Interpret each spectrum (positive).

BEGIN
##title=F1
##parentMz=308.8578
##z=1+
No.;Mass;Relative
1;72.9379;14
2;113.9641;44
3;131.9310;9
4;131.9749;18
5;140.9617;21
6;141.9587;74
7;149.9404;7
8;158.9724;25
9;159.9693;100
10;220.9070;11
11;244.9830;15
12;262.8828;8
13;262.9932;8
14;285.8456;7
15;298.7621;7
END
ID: Reads as inorganic or metal-containing ion. Elutes at 14.1 min.

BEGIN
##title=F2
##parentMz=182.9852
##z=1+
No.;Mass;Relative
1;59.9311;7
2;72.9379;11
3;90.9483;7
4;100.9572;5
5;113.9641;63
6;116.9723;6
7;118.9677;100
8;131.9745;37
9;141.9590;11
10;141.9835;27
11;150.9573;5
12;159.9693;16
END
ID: Reads as inorganic or metal-containing ion. Elutes at 14.1 min.

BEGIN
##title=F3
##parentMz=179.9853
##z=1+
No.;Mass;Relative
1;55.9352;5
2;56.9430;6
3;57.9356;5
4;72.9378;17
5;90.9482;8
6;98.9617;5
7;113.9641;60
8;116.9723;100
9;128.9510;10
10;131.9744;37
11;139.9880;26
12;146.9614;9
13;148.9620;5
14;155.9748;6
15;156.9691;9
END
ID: Probably not a sample metabolite as such: iron adduct ion, FeC5H6N3O+. Elutes at 14.1 min.

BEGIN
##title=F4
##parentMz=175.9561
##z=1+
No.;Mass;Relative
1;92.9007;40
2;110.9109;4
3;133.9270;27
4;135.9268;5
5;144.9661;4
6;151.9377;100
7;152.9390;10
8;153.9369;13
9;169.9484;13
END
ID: Reads as inorganic or metal-containing ion. Elutes at 14.1 min.

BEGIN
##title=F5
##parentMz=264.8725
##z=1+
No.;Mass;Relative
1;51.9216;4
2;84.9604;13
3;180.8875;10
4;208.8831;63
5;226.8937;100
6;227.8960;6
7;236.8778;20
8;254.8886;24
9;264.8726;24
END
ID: Reads as inorganic or metal-containing ion. Elutes at 14.2 min.

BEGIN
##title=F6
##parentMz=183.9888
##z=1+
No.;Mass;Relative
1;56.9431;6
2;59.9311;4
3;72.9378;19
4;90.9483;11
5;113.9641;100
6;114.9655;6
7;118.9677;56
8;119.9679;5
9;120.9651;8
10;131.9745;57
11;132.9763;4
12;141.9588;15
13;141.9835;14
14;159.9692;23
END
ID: Reads as inorganic or metal-containing ion. Elutes at 14.2 min.

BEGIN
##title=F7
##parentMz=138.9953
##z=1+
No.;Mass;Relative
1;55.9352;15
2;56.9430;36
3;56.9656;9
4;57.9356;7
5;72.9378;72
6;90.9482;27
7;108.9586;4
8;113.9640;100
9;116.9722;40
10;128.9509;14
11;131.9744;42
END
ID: Reads as inorganic or metal-containing ion. Elutes at 14.2 min.

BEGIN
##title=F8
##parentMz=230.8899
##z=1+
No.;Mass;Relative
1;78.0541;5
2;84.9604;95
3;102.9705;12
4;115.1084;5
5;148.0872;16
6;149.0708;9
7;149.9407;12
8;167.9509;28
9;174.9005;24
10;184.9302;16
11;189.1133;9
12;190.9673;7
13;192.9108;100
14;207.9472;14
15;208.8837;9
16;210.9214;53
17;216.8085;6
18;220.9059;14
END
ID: Reads as inorganic or metal-containing ion. Elutes at 14.2 min.

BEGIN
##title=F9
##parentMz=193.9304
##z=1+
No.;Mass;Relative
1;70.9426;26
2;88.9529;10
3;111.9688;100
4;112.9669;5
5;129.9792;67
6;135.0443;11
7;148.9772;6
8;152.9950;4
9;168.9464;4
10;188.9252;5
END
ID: Reads as inorganic or metal-containing ion. Elutes at 14.2 min.

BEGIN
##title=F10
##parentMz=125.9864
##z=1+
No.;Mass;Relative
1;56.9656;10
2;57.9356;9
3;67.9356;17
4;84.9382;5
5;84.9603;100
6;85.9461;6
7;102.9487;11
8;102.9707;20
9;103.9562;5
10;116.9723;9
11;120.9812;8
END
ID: Reads as inorganic or metal-containing ion. Elutes at 14.2 min.

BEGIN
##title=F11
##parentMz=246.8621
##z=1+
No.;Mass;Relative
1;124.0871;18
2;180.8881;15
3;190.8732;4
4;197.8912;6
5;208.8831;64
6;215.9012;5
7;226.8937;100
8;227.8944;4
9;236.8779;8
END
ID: Reads as inorganic or metal-containing ion. Elutes at 14.2 min.

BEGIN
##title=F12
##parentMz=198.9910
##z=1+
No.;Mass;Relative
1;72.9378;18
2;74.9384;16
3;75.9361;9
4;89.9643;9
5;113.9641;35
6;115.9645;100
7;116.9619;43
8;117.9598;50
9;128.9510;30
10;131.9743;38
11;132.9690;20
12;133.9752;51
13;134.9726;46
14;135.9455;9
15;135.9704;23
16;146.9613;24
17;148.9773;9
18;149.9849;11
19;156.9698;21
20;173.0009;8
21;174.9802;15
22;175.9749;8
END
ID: Reads as inorganic or metal-containing ion. Elutes at 14.3 min.

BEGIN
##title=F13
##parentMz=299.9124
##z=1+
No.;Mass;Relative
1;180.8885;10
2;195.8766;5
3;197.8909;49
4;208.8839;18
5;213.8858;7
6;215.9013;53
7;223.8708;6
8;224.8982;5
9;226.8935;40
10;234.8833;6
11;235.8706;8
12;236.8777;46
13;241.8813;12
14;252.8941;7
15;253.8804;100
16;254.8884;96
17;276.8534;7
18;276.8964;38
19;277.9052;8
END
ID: Reads as inorganic or metal-containing ion. Elutes at 14.3 min.

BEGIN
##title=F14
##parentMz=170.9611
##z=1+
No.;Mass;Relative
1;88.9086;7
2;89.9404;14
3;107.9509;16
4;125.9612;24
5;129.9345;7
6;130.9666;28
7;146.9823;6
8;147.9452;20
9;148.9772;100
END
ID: Reads as inorganic or metal-containing ion. Elutes at 14.4 min.

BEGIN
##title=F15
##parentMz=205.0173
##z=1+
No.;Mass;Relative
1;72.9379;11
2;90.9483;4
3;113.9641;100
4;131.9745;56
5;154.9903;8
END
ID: Reads as inorganic or metal-containing ion. Elutes at 14.4 min.

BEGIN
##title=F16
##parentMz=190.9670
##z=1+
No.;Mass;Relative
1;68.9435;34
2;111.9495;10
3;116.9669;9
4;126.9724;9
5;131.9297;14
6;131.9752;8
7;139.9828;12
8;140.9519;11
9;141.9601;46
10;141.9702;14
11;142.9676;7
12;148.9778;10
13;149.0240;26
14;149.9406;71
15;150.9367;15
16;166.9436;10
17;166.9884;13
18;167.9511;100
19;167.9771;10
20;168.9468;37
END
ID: Reads as inorganic or metal-containing ion. Elutes at 14.5 min.

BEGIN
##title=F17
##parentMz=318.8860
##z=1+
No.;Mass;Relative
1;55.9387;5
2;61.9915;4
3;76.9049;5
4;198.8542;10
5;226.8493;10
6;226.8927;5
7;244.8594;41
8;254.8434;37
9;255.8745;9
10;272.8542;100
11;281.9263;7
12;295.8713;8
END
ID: Reads as inorganic or metal-containing ion. Elutes at 14.5 min.

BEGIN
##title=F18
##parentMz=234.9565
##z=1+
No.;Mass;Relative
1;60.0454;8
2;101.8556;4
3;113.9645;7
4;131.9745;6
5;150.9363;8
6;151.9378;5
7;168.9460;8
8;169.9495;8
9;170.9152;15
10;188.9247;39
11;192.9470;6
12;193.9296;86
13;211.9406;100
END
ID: Reads as inorganic or metal-containing ion. Elutes at 14.6 min.

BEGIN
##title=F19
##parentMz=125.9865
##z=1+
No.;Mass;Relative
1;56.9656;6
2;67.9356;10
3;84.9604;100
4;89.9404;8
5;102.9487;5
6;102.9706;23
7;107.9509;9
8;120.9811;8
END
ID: Reads as inorganic or metal-containing ion. Elutes at 15.2 min.

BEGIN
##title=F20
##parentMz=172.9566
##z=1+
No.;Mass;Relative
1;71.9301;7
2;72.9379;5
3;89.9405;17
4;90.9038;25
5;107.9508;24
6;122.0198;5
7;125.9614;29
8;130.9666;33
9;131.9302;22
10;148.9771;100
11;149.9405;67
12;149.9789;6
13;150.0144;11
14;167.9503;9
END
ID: Reads as inorganic or metal-containing ion. Elutes at 15.7 min.

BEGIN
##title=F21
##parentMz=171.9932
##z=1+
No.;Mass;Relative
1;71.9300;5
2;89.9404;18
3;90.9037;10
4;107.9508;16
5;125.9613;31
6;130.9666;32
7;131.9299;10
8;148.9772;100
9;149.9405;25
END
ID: Reads as inorganic or metal-containing ion. Elutes at 15.9 min.

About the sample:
Acquired on: Q Exactive
Sample: run type: blank; method: C18 RP UHPLC, Q Exactive, positive mode
Dataset: Lab Serum Samples 11122019
Tags: Mouse, serum
MassIVE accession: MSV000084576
